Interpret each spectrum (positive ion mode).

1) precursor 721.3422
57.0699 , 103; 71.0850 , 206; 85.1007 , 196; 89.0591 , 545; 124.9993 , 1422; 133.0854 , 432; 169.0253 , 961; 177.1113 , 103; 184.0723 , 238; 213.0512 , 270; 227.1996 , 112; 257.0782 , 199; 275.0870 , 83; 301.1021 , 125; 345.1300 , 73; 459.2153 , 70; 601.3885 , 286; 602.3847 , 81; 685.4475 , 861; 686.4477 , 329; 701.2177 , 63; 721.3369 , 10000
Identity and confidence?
Fragments with one fitting formula: 89.0591 C4H9O2+, 85.1007 C6H13+, 71.0850 C5H11+, 57.0699 C4H9+. Commonly read as 89.0591 (polyethylene glycol unit), though other structures fit. No formula scored well. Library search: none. It comes off at 616 s.

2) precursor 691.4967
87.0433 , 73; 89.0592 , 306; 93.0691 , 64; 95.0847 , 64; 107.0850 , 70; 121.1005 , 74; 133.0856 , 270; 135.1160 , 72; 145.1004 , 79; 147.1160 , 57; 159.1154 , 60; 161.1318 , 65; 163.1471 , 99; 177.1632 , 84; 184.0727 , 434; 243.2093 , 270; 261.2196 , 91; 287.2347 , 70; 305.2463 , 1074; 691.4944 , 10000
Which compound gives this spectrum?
Fragments with one fitting formula: 163.1471 C12H19+, 161.1318 C12H17+, 147.1160 C11H15+, 145.1004 C11H13+, 135.1160 C10H15+, 121.1005 C9H13+, 107.0850 C8H11+, 95.0847 C7H11+, 93.0691 C7H9+, 89.0592 C4H9O2+, 87.0433 C4H7O2+. Commonly read as 89.0592 (polyethylene glycol unit), though other structures fit. No formula scored well. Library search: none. It comes off at 626 s.

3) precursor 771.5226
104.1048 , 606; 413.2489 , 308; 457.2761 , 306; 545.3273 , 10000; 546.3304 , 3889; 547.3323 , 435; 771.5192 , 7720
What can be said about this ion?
Best ion formula, uncertain: C40H76NaO12+. It comes off at 702 s.
Fragment ions: 545.3273 C26H50NaO10+; 771.5192 C40H76NaO12+ (precursor)

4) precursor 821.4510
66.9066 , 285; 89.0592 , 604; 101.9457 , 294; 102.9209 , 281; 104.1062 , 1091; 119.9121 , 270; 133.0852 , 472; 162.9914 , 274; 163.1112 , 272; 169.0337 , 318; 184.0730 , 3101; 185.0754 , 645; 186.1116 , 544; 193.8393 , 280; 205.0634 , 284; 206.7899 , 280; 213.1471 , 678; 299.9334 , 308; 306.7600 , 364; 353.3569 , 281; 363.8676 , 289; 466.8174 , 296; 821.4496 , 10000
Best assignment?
Fragments with one fitting formula: 163.1112 C11H15O+, 104.1062 C5H14NO+, 89.0592 C4H9O2+. Commonly read as 104.1062 (choline), 89.0592 (polyethylene glycol unit), though other structures fit. No formula scored well. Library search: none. It comes off at 474 s.

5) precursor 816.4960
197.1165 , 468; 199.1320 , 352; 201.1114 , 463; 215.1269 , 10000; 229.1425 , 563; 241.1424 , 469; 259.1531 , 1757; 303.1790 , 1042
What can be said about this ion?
Best ion formula, uncertain: C38H74NO17+. It comes off at 473 s.
Fragment ions: 197.1165 C11H17O3+; 201.1114 C10H17O4+; 215.1269 C11H19O4+; 229.1425 C12H21O4+; 241.1424 C13H21O4+; 259.1531 C13H23O5+; 303.1790 C15H27O6+
Structure candidates for C38H70O17 [M+NH4]+, most likely first: O=C(O)CCCCCCCC(=O)OCCOCCOCCOCCOCCOCCOCCOCCOCCOCCOC(=O)CCCCCCCC(=O)O (in silico) 0.20; other 0.80

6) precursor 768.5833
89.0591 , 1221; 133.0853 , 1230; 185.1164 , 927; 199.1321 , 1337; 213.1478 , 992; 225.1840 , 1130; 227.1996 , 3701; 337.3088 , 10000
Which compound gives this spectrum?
Tentatively CCCCCCCCCCCC(=O)OCCOCCOCCOCCOCCOCCOCCOCCOCCOC(=O)CCCCCCCCC or a related isomer (C40H78O12, [M+NH4]+). This scan alone may not settle the call. It comes off at 673 s.
Fragment ions: 89.0591 C4H9O2+; 185.1164 C10H17O3+; 199.1321 C11H19O3+; 213.1478 C12H21O3+; 225.1840 C14H25O2+; 227.1996 C14H27O2+; 337.3088 C22H41O2+
Structure candidates for C40H78O12 [M+NH4]+, most likely first: CCCCCCCCCCCC(=O)OCCOCCOCCOCCOCCOCCOCCOCCOCCOC(=O)CCCCCCCCC 0.66; other 0.34

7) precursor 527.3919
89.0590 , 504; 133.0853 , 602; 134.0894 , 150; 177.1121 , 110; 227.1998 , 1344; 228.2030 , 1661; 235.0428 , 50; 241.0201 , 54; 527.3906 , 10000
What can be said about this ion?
Fragments with one fitting formula: 89.0590 C4H9O2+. Commonly read as 89.0590 (polyethylene glycol unit), though other structures fit. No formula scored well. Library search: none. It comes off at 675 s.

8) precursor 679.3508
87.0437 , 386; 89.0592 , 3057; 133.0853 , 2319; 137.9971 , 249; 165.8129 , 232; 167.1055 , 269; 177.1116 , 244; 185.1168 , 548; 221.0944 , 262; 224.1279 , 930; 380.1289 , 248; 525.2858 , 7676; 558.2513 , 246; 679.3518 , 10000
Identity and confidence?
Fragments with one fitting formula: 89.0592 C4H9O2+, 87.0437 C4H7O2+. Commonly read as 89.0592 (polyethylene glycol unit), though other structures fit. No formula scored well. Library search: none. It comes off at 368 s.

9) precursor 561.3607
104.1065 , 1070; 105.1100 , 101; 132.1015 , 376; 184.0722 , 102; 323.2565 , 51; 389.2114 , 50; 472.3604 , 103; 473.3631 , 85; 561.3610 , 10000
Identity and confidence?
Fragments with one fitting formula: 132.1015 C6H14NO2+, 104.1065 C5H14NO+. Commonly read as 104.1065 (choline), though other structures fit. No formula scored well. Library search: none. It comes off at 550 s.

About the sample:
Source given for the study: environmental samples
MS platform: LTQ Orbitrap Elite
Extract: PPL solid-phase extraction
Setting: surf zone
Latitude and longitude as deposited: 32.63 N, 117.14 W
Material: seawater or river water
Method: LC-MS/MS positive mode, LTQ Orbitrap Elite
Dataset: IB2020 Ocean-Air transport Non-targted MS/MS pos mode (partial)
